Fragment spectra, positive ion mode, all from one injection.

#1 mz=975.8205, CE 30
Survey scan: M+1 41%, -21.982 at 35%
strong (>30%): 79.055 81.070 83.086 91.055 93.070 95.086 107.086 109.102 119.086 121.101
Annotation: Ion formula probably C63H108NO6+. Eluted at 27.7 min.

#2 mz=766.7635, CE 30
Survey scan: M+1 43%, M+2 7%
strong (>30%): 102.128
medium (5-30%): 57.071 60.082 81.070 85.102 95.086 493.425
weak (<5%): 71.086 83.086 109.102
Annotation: Low-mass fragments fit 102.128 C6H16N+, 95.086 C7H11+, 85.102 C6H13+, 81.070 C6H9+, 60.082 C3H10N+, 57.071 C4H9+. Eluted at 27.4 min.

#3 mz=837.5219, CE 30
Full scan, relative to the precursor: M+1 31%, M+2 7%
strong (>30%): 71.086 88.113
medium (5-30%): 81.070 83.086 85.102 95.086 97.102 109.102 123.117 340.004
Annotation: Low-mass fragments fit 123.117 C9H15+, 109.102 C8H13+, 97.102 C7H13+, 95.086 C7H11+, 88.113 C5H14N+, 85.102 C6H13+, 83.086 C6H11+, 81.070 C6H9+, 71.086 C5H11+. Eluted at 27.4 min.

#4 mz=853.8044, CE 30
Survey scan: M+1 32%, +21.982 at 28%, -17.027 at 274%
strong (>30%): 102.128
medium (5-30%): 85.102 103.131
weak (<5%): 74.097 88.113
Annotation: Composition C53H106NO6+; not identified further. The selected precursor is its M+1 isotope peak. Eluted at 27.8 min.

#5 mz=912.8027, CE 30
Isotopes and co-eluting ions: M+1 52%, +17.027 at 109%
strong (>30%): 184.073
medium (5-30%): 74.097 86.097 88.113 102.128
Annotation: Low-mass fragments fit 102.128 C6H16N+, 88.113 C5H14N+, 86.097 C5H12N+, 74.097 C4H12N+. Eluted at 27.4 min.

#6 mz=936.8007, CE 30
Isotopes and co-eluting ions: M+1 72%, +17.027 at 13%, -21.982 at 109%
strong (>30%): 74.097 88.113 102.128
medium (5-30%): 69.071 [C5H9+] 81.071 [C6H9+] 83.086 [C6H11+] 85.102 [C6H13+] 93.070 [C7H9+] 95.086 [C7H11+] 184.073
Annotation: Ion formula probably C60H106NO6+. Eluted at 27.4 min.

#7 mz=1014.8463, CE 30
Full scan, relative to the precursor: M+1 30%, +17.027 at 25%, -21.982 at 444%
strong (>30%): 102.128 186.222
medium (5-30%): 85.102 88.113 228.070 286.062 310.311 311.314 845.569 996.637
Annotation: Low-mass fragments fit 102.128 C6H16N+, 88.113 C5H14N+, 85.102 C6H13+. Eluted at 27.6 min.

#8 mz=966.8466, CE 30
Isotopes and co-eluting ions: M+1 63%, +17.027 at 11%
strong (>30%): 88.113
medium (5-30%): 102.128
weak (<5%): 71.086 [C5H11+]
Annotation: Ion formula probably C62H112NO6+. Eluted at 27.6 min.

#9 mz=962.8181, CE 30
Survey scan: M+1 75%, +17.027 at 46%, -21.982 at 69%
strong (>30%): 88.113 102.128
medium (5-30%): 74.097 257.226 [C19H29+]
weak (<5%): 71.086 [C5H11+] 85.102 173.132
Annotation: Ion formula probably C62H108NO6+. Eluted at 27.3 min.

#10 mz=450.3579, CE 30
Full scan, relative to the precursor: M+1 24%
strong (>30%): 60.082 88.113 102.128
medium (5-30%): 59.061 74.097
weak (<5%): 97.065 [C6H9O+]
Annotation: Ion formula probably C27H48NO4+. The call may need more than this one scan. Eluted at 27.6 min.

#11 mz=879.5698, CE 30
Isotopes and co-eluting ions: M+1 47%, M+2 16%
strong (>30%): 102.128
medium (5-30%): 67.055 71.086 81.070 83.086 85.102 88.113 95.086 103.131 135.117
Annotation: Low-mass fragments fit 135.117 C10H15+, 102.128 C6H16N+, 95.086 C7H11+, 88.113 C5H14N+, 85.102 C6H13+, 83.086 C6H11+, 81.070 C6H9+, 71.086 C5H11+, 67.055 C5H7+. Eluted at 27.4 min.

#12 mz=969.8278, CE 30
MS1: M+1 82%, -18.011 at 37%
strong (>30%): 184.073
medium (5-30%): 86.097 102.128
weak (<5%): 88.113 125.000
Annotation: Low-mass fragments fit 102.128 C6H16N+, 86.097 C5H12N+. Eluted at 27.6 min.

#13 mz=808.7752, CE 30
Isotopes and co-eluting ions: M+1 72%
strong (>30%): 102.128
medium (5-30%): 60.082 85.102 [C6H13+]
Annotation: Ion formula probably C51H102NO5+. Eluted at 27.4 min.

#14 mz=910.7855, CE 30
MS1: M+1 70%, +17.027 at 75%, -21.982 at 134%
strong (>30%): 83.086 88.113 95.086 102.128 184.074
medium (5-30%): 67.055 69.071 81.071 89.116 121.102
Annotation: Low-mass fragments fit 121.102 C9H13+, 102.128 C6H16N+, 95.086 C7H11+, 88.113 C5H14N+, 83.086 C6H11+, 81.071 C6H9+, 69.071 C5H9+, 67.055 C5H7+. Eluted at 27.5 min.

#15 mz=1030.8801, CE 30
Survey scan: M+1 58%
strong (>30%): 102.128
medium (5-30%): 85.102 [C6H13+]
Annotation: Ion formula probably C67H116NO6+. The call may need more than this one scan. Eluted at 27.4 min.

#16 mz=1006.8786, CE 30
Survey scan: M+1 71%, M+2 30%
strong (>30%): 102.128
medium (5-30%): 85.102 [C6H13+]
Annotation: Ion formula probably C65H116NO6+. Eluted at 27.7 min.

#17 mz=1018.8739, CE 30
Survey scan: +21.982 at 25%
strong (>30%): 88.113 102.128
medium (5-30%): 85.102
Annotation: Low-mass fragments fit 102.128 C6H16N+, 88.113 C5H14N+, 85.102 C6H13+. Eluted at 27.6 min.

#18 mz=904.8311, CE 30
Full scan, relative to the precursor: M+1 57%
strong (>30%): 102.128
medium (5-30%): 85.102 [C6H13+]
weak (<5%): 74.097
Annotation: Ion formula probably C57H110NO6+. Eluted at 27.7 min.

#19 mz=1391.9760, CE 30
strong (>30%): 97.102 [C7H13+] 109.102 [C8H13+] 121.101 [C9H13+] 123.117 [C9H15+] 135.117 [C10H15+] 547.472 548.476 549.488 575.504 576.507
Annotation: A weak lead: CL 70:5, C79H144O17P2, [M+H-2H2O]+. Eluted at 27.4 min.

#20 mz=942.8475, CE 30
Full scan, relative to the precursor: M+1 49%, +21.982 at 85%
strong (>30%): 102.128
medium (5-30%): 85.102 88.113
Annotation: Low-mass fragments fit 102.128 C6H16N+, 88.113 C5H14N+, 85.102 C6H13+. Eluted at 27.5 min.

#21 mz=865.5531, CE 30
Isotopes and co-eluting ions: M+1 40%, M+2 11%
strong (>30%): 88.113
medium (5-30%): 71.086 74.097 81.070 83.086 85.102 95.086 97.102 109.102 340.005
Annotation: Low-mass fragments fit 109.102 C8H13+, 97.102 C7H13+, 95.086 C7H11+, 88.113 C5H14N+, 85.102 C6H13+, 83.086 C6H11+, 81.070 C6H9+, 74.097 C4H12N+, 71.086 C5H11+. Eluted at 27.9 min.

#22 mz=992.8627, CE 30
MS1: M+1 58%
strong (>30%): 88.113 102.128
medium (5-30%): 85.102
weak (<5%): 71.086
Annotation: Low-mass fragments fit 102.128 C6H16N+, 88.113 C5H14N+, 85.102 C6H13+. Eluted at 27.7 min.

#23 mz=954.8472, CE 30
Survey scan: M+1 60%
strong (>30%): 102.128
medium (5-30%): 74.097 85.102 [C6H13+]
weak (<5%): 88.113
Annotation: Ion formula probably C61H112NO6+. Eluted at 27.6 min.

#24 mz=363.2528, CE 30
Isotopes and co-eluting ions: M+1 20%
strong (>30%): 57.071 [C4H9+] 149.023 [C8H5O3+]
medium (5-30%): 59.061 102.128
weak (<5%): 60.082 74.097 99.117 103.131
Annotation: [M+H]+ of C22H34O4; a weak lead is Diheptyl phthalate, CCCCCCCOC(=O)c1ccccc1C(=O)OCCCCCCC or something close to it. Class: Benzene and substituted derivatives. Eluted at 27.9 min.
Possible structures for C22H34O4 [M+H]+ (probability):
- 0.30 Diisoheptyl phthalate, CC(C)CCCCOC(=O)c1ccccc1C(=O)OCCCCC(C)C
- 0.13 Diheptyl phthalate, CCCCCCCOC(=O)c1ccccc1C(=O)OCCCCCCC
- 0.08 bis(4,4-dimethylpentyl) benzene-1,2-dicarboxylate, CC(C)(C)CCCOC(=O)c1ccccc1C(=O)OCCCC(C)(C)C
- 0.05 bis(2-ethylpentyl) benzene-1,2-dicarboxylate, CCCC(CC)COC(=O)c1ccccc1C(=O)OCC(CC)CCC
- 0.05 bis(4-methylhexyl) benzene-1,2-dicarboxylate, CCC(C)CCCOC(=O)c1ccccc1C(=O)OCCCC(C)CC
- 0.39 other

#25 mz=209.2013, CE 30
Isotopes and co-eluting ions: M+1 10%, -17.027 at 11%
strong (>30%): 209.201 [C13H25N2+ (precursor)]
medium (5-30%): 139.123 [C8H15N2+ (C5H10 lost)] 149.023
weak (<5%): 59.050 83.061 [C4H7N2+ (C9H18 lost)] 100.113 [C6H14N+ (C7H11N lost)] 110.097 [C7H12N+ (C6H13N lost)] 121.101 [C9H13+ (C4H12N2 lost)] 125.108 [C7H13N2+ (C6H12 lost)] 153.139 [C9H17N2+ (C4H8 lost)]
Annotation: Ion formula probably C13H25N2+. Eluted at 27.6 min.

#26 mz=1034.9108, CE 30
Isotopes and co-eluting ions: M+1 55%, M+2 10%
strong (>30%): 102.128
medium (5-30%): 85.102 [C6H13+]
Annotation: Ion formula probably C67H120NO6+. Eluted at 27.9 min.

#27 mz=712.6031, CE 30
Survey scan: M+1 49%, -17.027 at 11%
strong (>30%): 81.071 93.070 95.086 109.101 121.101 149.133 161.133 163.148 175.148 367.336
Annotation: Ranked ion formulas (unconfirmed): C49H78NO2+ 0.74. Under C49H78NO2+: assigned ions: 367.336 C27H43+, 175.148 C13H19+, 163.148 C12H19+, 161.133 C12H17+, 149.133 C11H17+, 121.101 C9H13+, 109.101 C8H13+, 95.086 C7H11+, 93.070 C7H9+, 81.071 C6H9+. Eluted at 27.5 min.

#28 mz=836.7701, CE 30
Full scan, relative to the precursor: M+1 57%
strong (>30%): 60.082 [C3H10N+]
medium (5-30%): 59.061
Annotation: Ion formula probably C52H102NO6+. Eluted at 27.8 min.

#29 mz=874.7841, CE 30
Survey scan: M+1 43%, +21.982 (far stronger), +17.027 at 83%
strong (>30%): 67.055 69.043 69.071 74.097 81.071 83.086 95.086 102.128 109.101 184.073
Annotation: Low-mass fragments fit 109.101 C8H13+, 102.128 C6H16N+, 95.086 C7H11+, 83.086 C6H11+, 81.071 C6H9+, 74.097 C4H12N+, 69.071 C5H9+, 67.055 C5H7+. Eluted at 27.6 min.

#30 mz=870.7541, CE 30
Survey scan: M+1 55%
strong (>30%): 67.055 [C5H7+] 69.071 [C5H9+] 71.086 [C5H11+] 81.070 [C6H9+] 83.086 [C6H11+] 85.102 [C6H13+] 95.086 [C7H11+] 109.101 [C8H13+] 121.101 [C9H13+] 549.488 [C35H65O4+]
Annotation: Ion formula probably C55H100NO6+. Eluted at 27.6 min.

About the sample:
Species: Homo sapiens
MS platform: Thermo Q Exactive Orbitrap
Extract: methanol/MTBE/water lipid extraction (upper MTBE phase)
Material: pancreatic cancer cells
Strain: MiaPaCa-2
Sample: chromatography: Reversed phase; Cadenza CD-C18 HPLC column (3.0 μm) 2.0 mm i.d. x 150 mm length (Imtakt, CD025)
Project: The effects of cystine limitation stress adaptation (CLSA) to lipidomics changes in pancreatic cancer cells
